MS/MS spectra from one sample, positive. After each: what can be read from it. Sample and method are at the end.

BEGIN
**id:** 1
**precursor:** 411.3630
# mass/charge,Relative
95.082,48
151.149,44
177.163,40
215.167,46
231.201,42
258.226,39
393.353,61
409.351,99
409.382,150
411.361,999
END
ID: Mass differences fit H2O to 393.353. Fragments with one fitting formula: 151.149 C11H19+. No confident formula. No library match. RT 395 s.

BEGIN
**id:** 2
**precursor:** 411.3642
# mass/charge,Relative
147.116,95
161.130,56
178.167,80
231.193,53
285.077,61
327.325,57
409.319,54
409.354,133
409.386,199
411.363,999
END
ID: Ion formula probably C29H47O+. A better scan would help confirm this. RT 396 s.

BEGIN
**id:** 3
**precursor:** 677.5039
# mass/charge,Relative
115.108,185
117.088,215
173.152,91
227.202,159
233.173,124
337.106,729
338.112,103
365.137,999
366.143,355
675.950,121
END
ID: Ion formula probably C37H70N2NaO7+. A better scan would help confirm this. RT 398 s.

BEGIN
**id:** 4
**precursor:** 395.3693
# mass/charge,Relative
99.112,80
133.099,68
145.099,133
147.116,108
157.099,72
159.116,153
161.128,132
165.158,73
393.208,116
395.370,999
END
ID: Ion formula probably C29H47+. A better scan would help confirm this. RT 401 s.

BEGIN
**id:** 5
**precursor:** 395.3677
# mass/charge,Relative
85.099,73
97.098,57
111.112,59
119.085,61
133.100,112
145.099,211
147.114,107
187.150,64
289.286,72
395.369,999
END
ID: Ion formula probably C29H47+. RT 402 s.

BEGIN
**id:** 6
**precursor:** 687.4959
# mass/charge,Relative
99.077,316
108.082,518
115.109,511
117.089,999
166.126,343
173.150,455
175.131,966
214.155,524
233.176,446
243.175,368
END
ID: Fragments with one fitting formula: 108.082 C7H10N+. No confident formula. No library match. RT 405 s.

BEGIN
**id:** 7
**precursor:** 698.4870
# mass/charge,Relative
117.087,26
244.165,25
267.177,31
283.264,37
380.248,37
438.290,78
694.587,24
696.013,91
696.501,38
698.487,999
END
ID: No confident formula. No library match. RT 406 s.

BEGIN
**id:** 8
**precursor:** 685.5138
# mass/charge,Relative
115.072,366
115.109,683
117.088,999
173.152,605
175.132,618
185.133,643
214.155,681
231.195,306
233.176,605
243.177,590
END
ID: No confident formula. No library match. RT 407 s.

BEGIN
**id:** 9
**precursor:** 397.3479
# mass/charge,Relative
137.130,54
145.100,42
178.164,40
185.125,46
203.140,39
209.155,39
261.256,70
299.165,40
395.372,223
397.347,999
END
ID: Ion formula probably C28H45O+. A better scan would help confirm this. RT 407 s.

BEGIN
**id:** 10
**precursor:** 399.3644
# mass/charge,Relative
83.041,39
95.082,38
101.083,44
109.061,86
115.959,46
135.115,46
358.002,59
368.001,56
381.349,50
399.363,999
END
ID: Ion formula probably C28H47O+. A better scan would help confirm this. RT 418 s.

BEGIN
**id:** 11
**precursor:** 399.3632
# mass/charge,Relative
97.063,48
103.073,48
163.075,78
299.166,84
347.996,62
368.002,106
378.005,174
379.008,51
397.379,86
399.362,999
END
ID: Ion formula probably C28H47O+. A better scan would help confirm this. RT 418 s.

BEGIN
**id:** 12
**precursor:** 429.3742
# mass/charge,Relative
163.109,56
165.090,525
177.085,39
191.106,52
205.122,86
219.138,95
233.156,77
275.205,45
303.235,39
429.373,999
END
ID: Ion formula probably C29H49O2+. Estimated probability 0.85. RT 421 s.
Peak assignments: 165.090 C10H13O2+; 191.106 C12H15O2+; 205.122 C13H17O2+; 219.138 C14H19O2+; 429.373 precursor

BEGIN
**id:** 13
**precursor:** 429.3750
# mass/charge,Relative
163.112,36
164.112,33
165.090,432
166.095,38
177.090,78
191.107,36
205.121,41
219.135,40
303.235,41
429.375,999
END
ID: Ion formula probably C29H49O2+. Estimated probability 0.79. RT 421 s.
Peak assignments: 163.112 C11H15O+; 165.090 C10H13O2+; 177.090 C11H13O2+; 191.107 C12H15O2+; 205.121 C13H17O2+; 429.375 precursor

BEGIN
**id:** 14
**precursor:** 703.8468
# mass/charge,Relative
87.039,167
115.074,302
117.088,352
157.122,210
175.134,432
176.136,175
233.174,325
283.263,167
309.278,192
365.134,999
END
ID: No confident formula. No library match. RT 428 s.

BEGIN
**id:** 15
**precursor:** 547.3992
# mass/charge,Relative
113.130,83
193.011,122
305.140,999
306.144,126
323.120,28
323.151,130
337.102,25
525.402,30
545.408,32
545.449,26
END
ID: Ion C33H55O6+, likely [M+H]+ of C33H54O6; structure open. Likely class: Benzene and substituted derivatives. Estimated probability 0.93. RT 430 s.
Chance of each structure for C33H54O6 [M+H]+: Tris(2-ethylhexyl)trimellitate, CCCCC(CC)COC(=O)c1ccc(C(=O)OCC(CC)CCCC)c(C(=O)OCC(CC)CCCC)c1, p=30%; trioctyl benzene-1,2,4-tricarboxylate, CCCCCCCCOC(=O)c1ccc(C(=O)OCCCCCCCC)c(C(=O)OCCCCCCCC)c1, p=14%; tris(6-methylheptyl) benzene-1,2,4-tricarboxylate, CC(C)CCCCCOC(=O)c1ccc(C(=O)OCCCCCC(C)C)c(C(=O)OCCCCCC(C)C)c1, p=9%; trioctan-2-yl benzene-1,2,4-tricarboxylate, CCCCCCC(C)OC(=O)c1ccc(C(=O)OC(C)CCCCCC)c(C(=O)OC(C)CCCCCC)c1, p=4%; other, p=43%
Peak assignments: 193.011 C9H5O5+; 305.140 C17H21O5+; 323.151 C17H23O6+

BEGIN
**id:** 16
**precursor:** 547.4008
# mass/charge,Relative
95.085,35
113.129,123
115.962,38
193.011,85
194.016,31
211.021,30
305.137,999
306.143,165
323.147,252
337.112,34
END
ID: Ion C33H55O6+, likely [M+H]+ of C33H54O6; structure open. Likely class: Benzene and substituted derivatives. Estimated probability 0.94. RT 431 s.
Chance of each structure for C33H54O6 [M+H]+: Tris(2-ethylhexyl)trimellitate, CCCCC(CC)COC(=O)c1ccc(C(=O)OCC(CC)CCCC)c(C(=O)OCC(CC)CCCC)c1, p=30%; trioctyl benzene-1,2,4-tricarboxylate, CCCCCCCCOC(=O)c1ccc(C(=O)OCCCCCCCC)c(C(=O)OCCCCCCCC)c1, p=14%; tris(6-methylheptyl) benzene-1,2,4-tricarboxylate, CC(C)CCCCCOC(=O)c1ccc(C(=O)OCCCCCC(C)C)c(C(=O)OCCCCCC(C)C)c1, p=9%; trioctan-2-yl benzene-1,2,4-tricarboxylate, CCCCCCC(C)OC(=O)c1ccc(C(=O)OC(C)CCCCCC)c(C(=O)OC(C)CCCCCC)c1, p=4%; other, p=43%
Peak assignments: 193.011 C9H5O5+; 305.137 C17H21O5+; 323.147 C17H23O6+

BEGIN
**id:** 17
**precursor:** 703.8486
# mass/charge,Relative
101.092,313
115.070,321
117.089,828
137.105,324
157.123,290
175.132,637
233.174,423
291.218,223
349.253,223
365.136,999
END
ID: Fragments with one fitting formula: 157.123 C9H17O2+. No confident formula. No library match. RT 432 s.

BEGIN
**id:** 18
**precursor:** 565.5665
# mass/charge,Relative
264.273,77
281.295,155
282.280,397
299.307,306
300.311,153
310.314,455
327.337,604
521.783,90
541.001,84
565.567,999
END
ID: Ion formula probably C36H73N2O2+. Estimated probability 0.53. RT 438 s.
Chance of each structure for C36H72N2O2 [M+H]+: N-[2-(hexadecanoylamino)ethyl]octadecanamide, CCCCCCCCCCCCCCCCCC(=O)NCCNC(=O)CCCCCCCCCCCCCCC, p=35%; N-[4-(hexadecanoylamino)butyl]hexadecanamide, CCCCCCCCCCCCCCCC(=O)NCCCCNC(=O)CCCCCCCCCCCCCCC, p=11%; other, p=54%
Peak assignments: 281.295 C18H37N2+; 282.280 C18H36NO+; 299.307 C18H39N2O+; 327.337 C20H43N2O+; 565.567 precursor

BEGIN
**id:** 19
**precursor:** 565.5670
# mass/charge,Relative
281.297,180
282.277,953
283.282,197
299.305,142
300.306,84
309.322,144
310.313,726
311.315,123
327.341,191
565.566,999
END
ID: Likely N-[2-(hexadecanoylamino)ethyl]octadecanamide, CCCCCCCCCCCCCCCCCC(=O)NCCNC(=O)CCCCCCCCCCCCCCC or a close isomer (C36H72N2O2, [M+H]+). Estimated probability 0.71. RT 440 s.
Chance of each structure for C36H72N2O2 [M+H]+: N-[2-(hexadecanoylamino)ethyl]octadecanamide, CCCCCCCCCCCCCCCCCC(=O)NCCNC(=O)CCCCCCCCCCCCCCC, p=71%; other, p=29%
Peak assignments: 281.297 C18H37N2+; 282.277 C18H36NO+; 299.305 C18H39N2O+; 310.313 C20H40NO+; 565.566 precursor

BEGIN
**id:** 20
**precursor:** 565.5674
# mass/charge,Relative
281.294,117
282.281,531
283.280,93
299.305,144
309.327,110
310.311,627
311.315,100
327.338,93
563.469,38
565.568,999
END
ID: Likely N-[2-(hexadecanoylamino)ethyl]octadecanamide, CCCCCCCCCCCCCCCCCC(=O)NCCNC(=O)CCCCCCCCCCCCCCC or a close isomer (C36H72N2O2, [M+H]+). Estimated probability 0.72. RT 441 s.
Chance of each structure for C36H72N2O2 [M+H]+: N-[2-(hexadecanoylamino)ethyl]octadecanamide, CCCCCCCCCCCCCCCCCC(=O)NCCNC(=O)CCCCCCCCCCCCCCC, p=72%; other, p=28%
Peak assignments: 281.294 C18H37N2+; 282.281 C18H36NO+; 299.305 C18H39N2O+; 309.327 C20H41N2+; 310.311 C20H40NO+; 327.338 C20H43N2O+; 565.568 precursor

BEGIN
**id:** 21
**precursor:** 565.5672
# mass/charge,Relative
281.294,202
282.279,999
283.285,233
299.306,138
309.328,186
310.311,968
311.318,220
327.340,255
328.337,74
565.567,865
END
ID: Likely N-[2-(hexadecanoylamino)ethyl]octadecanamide, CCCCCCCCCCCCCCCCCC(=O)NCCNC(=O)CCCCCCCCCCCCCCC or a close isomer (C36H72N2O2, [M+H]+). Estimated probability 0.72. RT 442 s.
Chance of each structure for C36H72N2O2 [M+H]+: N-[2-(hexadecanoylamino)ethyl]octadecanamide, CCCCCCCCCCCCCCCCCC(=O)NCCNC(=O)CCCCCCCCCCCCCCC, p=72%; other, p=28%
Peak assignments: 281.294 C18H37N2+; 282.279 C18H36NO+; 299.306 C18H39N2O+; 309.328 C20H41N2+; 310.311 C20H40NO+; 327.340 C20H43N2O+; 565.567 precursor

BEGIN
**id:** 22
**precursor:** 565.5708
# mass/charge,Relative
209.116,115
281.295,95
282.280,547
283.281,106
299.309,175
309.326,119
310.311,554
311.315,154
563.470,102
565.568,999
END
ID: Likely N-[2-(hexadecanoylamino)ethyl]octadecanamide, CCCCCCCCCCCCCCCCCC(=O)NCCNC(=O)CCCCCCCCCCCCCCC or a close isomer (C36H72N2O2, [M+H]+). Estimated probability 0.71. RT 444 s.
Chance of each structure for C36H72N2O2 [M+H]+: N-[2-(hexadecanoylamino)ethyl]octadecanamide, CCCCCCCCCCCCCCCCCC(=O)NCCNC(=O)CCCCCCCCCCCCCCC, p=71%; other, p=29%
Peak assignments: 281.295 C18H37N2+; 282.280 C18H36NO+; 309.326 C20H41N2+; 310.311 C20H40NO+; 565.568 precursor

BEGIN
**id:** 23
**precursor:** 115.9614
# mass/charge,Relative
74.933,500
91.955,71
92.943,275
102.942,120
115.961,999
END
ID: Likely inorganic or metal-containing ion. Estimated probability 0.80. RT 447 s.

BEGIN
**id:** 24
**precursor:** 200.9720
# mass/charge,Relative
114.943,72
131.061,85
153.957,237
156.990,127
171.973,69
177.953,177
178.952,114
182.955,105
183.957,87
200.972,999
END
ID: Likely inorganic or metal-containing ion. A better scan would help confirm this. Estimated probability 0.78. RT 448 s.

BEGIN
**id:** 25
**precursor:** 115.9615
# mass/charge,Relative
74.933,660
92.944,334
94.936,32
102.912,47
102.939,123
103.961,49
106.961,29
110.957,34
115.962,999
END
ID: Likely inorganic or metal-containing ion. A better scan would help confirm this. Estimated probability 0.78. RT 448 s.

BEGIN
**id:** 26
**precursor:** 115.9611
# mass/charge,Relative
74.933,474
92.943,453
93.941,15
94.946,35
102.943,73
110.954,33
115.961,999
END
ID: Likely inorganic or metal-containing ion. A better scan would help confirm this. Estimated probability 0.78. RT 448 s.

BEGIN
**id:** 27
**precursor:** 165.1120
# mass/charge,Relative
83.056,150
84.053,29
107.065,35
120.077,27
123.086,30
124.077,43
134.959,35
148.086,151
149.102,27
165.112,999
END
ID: Ion formula probably C8H13N4+. A better scan would help confirm this. RT 450 s.

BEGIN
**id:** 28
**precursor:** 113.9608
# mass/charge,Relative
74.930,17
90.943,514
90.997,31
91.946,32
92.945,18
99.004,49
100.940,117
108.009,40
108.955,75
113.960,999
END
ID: Likely inorganic or metal-containing ion. Estimated probability 0.80. RT 452 s.

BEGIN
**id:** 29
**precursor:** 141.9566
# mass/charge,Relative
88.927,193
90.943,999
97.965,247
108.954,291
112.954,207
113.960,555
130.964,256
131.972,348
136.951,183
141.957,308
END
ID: Likely inorganic or metal-containing ion. Estimated probability 0.80. RT 452 s.

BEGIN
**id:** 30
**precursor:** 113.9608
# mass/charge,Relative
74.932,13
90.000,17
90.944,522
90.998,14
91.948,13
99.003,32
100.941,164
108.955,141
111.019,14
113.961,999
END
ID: Likely inorganic or metal-containing ion. Estimated probability 0.80. RT 453 s.

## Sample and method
Organism: Homo sapiens
MS platform: maXis
Study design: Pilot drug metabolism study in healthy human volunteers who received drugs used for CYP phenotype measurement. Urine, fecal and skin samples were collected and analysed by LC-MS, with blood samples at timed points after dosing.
Clinical group: healthy
Material: skin
Title: DrugMetabolism
